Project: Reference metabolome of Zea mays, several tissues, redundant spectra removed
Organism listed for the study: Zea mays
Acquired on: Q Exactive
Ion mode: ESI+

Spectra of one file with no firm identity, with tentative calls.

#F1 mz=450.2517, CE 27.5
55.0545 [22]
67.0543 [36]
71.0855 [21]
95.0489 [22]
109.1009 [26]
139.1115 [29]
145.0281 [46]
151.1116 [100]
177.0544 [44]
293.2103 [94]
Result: Small ions: 151.1116 C10H15O+, 139.1115 C9H15O+, 109.1009 C8H13+, 95.0489 C6H7O+, 71.0855 C5H11+, 67.0543 C5H7+, 55.0545 C4H7+. Candidate ion formulas, none certain: C21H40NO7S+ (score 0.45, explains 100%).

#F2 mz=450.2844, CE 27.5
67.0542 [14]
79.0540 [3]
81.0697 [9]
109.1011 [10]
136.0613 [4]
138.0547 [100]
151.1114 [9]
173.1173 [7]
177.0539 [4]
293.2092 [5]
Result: Tentative composition C25H40NO6+. Estimated probability 0.60.
Annotated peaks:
173.1173 = C9H17O3+
151.1114 = C10H15O+
138.0547 = C7H8NO2+
109.1011 = C8H13+
81.0697 = C6H9+
67.0542 = C5H7+

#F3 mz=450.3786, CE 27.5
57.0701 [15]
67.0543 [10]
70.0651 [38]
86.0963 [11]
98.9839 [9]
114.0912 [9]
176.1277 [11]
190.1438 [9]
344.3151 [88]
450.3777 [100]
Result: [M+H]+ of C24H51NO6; a weak lead is CCCCCCCCCCCCN(CCOCCOCCO)CCOCCOCCO or something close to it. Class: Organonitrogen compounds. Estimated probability 0.60.
Candidates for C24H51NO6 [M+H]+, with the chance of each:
CCCCCCCCCCCCN(CCOCCOCCO)CCOCCOCCO: 0.60
none of these: 0.40
Annotated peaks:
450.3777 = precursor
344.3151 = C20H42NO3+
190.1438 = C9H20NO3+
176.1277 = C8H18NO3+
114.0912 = C6H12NO+
86.0963 = C5H12N+
70.0651 = C4H8N+
67.0543 = C5H7+
57.0701 = C4H9+

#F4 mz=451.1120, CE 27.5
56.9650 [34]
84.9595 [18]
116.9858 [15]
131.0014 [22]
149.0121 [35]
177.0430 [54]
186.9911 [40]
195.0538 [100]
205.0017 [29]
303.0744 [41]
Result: Reads as metal adduct ion. Estimated probability 0.50.

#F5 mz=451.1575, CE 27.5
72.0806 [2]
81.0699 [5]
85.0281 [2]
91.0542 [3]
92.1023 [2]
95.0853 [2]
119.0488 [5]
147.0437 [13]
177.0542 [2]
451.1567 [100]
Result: Small ions: 95.0853 C7H11+, 91.0542 C7H7+, 85.0281 C4H5O2+, 81.0699 C6H9+, 72.0806 C4H10N+. Commonly read as 91.0542 (benzyl or tropylium), though other structures fit.

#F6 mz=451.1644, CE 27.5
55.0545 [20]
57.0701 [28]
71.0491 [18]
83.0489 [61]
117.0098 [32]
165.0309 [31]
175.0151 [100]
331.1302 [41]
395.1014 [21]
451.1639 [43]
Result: Tentative composition C19H33O8P2+. Estimated probability 0.61.
Annotated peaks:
451.1639 = precursor
395.1014 = C15H25O8P2+ (loss of C4H8)
175.0151 = C6H8O4P+
165.0309 = C5H10O4P+
83.0489 = C5H7O+
71.0491 = C4H7O+
57.0701 = C4H9+
55.0545 = C4H7+

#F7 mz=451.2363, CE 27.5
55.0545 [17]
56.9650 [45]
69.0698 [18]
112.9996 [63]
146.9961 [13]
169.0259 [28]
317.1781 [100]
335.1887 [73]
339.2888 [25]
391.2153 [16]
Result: Precursor loses C2H4O2 to 391.2153. Small ions: 69.0698 C5H9+, 55.0545 C4H7+.

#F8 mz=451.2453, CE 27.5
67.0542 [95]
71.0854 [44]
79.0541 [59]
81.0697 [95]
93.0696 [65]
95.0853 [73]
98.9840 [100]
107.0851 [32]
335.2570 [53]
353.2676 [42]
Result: Precursor loses H3PO4 to 353.2676. Small ions: 107.0851 C8H11+, 95.0853 C7H11+, 93.0696 C7H9+, 81.0697 C6H9+, 79.0541 C6H7+, 71.0854 C5H11+, 67.0542 C5H7+.

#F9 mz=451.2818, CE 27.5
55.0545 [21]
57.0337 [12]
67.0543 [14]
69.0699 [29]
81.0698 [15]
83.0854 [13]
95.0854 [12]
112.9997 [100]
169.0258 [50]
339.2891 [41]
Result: [M+H]+ of C22H43O7P; a weak lead is CCCCCCCCC=CCCCCCCCC(=O)OCC(O)COP(=O)(O)OC or something close to it. Class: Glycerophospholipids. Estimated probability 0.50.
Candidates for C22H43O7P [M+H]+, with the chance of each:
CCCCCCCCC=CCCCCCCCC(=O)OCC(O)COP(=O)(O)OC: 0.50
CCCCCCCCC=CCCCCCCCC(=O)OC(CO)COP(=O)(O)OC: 0.07
none of these: 0.43
Annotated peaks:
339.2891 = C21H39O3+
169.0258 = C4H10O5P+
112.9997 = CH6O4P+
95.0854 = C7H11+
83.0854 = C6H11+
81.0698 = C6H9+
69.0699 = C5H9+
67.0543 = C5H7+
57.0337 = C3H5O+
55.0545 = C4H7+

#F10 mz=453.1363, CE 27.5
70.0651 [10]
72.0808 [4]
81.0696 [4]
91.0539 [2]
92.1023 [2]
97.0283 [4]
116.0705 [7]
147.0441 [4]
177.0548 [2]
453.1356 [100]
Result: Small ions: 116.0705 C5H10NO2+, 97.0283 C5H5O2+, 91.0539 C7H7+, 81.0696 C6H9+, 72.0808 C4H10N+, 70.0651 C4H8N+. Commonly read as 91.0539 (benzyl or tropylium), 70.0651 (proline immonium), though other structures fit. Candidate ion formulas, none certain: C28H22ClN2O2+ (score 0.11, explains 96%).

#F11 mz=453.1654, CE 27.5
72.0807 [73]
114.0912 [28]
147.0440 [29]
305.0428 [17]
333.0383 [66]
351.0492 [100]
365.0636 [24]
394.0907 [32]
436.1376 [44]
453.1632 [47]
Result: Precursor loses NH3 to 436.1376, C3H9N to 394.0907. Candidate ion formulas, none certain: C16H29N4O9S+ (score 0.58, explains 92%). If C16H29N4O9S+: main product ions: 436.1376 C16H26N3O9S+, 394.0907 C13H20N3O9S+, 365.0636 C12H17N2O9S+, 351.0492 C11H15N2O9S+, 305.0428 C10H13N2O7S+, 147.0440 C9H7O2+, 114.0912 C6H12NO+, 72.0807 C4H10N+.

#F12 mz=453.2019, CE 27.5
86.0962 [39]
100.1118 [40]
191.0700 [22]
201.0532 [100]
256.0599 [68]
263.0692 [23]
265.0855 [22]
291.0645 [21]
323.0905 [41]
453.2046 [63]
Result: Small ions: 100.1118 C6H14N+, 86.0962 C5H12N+. Commonly read as 86.0962 (leucine or isoleucine immonium), though other structures fit.

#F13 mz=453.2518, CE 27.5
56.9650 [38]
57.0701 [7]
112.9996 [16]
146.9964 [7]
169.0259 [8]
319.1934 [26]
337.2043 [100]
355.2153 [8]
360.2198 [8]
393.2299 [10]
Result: Precursor loses C2H4O2 to 393.2299. Small ions: 57.0701 C4H9+.

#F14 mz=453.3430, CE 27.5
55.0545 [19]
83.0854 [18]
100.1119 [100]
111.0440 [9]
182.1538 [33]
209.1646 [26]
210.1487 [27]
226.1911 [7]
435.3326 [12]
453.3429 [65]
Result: Tentatively O=C1CCCCC(=O)NCCCCCCNC(=O)CCCCC(=O)NCCCCCCN1 (C24H44N4O4, [M+H]+). Class: Lactams. Estimated probability 0.64.
Candidates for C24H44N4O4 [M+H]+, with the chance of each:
O=C1CCCCC(=O)NCCCCCCNC(=O)CCCCC(=O)NCCCCCCN1: 0.64
O=C1CCCCCNC(=O)CCCCCNC(=O)CCCCCNC(=O)CCCCCN1: 0.03
none of these: 0.33
Annotated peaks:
453.3429 = precursor
435.3326 = C24H43N4O3+ (loss of H2O)
226.1911 = C12H24N3O+
210.1487 = C12H20NO2+
209.1646 = C12H21N2O+
182.1538 = C11H20NO+
111.0440 = C6H7O2+
100.1119 = C6H14N+
83.0854 = C6H11+
55.0545 = C4H7+

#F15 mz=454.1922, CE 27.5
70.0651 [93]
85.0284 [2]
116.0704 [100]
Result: Small ions: 116.0704 C5H10NO2+, 70.0651 C4H8N+. Commonly read as 70.0651 (proline immonium), though other structures fit.
